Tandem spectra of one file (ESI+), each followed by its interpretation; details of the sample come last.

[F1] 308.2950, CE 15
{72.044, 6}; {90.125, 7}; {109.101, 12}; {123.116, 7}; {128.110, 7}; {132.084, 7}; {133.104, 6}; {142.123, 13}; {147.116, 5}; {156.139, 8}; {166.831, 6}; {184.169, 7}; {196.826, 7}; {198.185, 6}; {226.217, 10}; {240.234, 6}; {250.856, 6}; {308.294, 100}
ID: Best ion formula, uncertain: C20H38NO+. RT = 579 s

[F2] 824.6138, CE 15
{86.097, 4} = C5H12N+; {146.984, 2} = C4H4O4P+; {184.073, 22}; {619.566, 15}; {620.572, 4}; {640.590, 6}; {640.604, 2}; {641.548, 31}; {642.552, 15}; {643.557, 4}; {765.486, 6}; {765.541, 24} = C42H79NaO8P+; {765.588, 3}; {766.488, 3}; {766.547, 12}; {767.499, 4}; {767.547, 3}; {824.614, 100} = precursor
ID: Likely the lipid PC 37:1 (C45H88NO8P, [M+Na]+). RT = 604 s

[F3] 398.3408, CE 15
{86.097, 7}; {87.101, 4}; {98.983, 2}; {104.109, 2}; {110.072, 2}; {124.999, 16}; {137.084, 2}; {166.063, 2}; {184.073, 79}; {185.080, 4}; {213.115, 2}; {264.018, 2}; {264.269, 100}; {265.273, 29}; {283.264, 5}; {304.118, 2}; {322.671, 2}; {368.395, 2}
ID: Reads as multiply charged ion. This ion alone may not settle the call. RT = 625 s

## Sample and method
Instrument: Waters SYNAPT G2-S
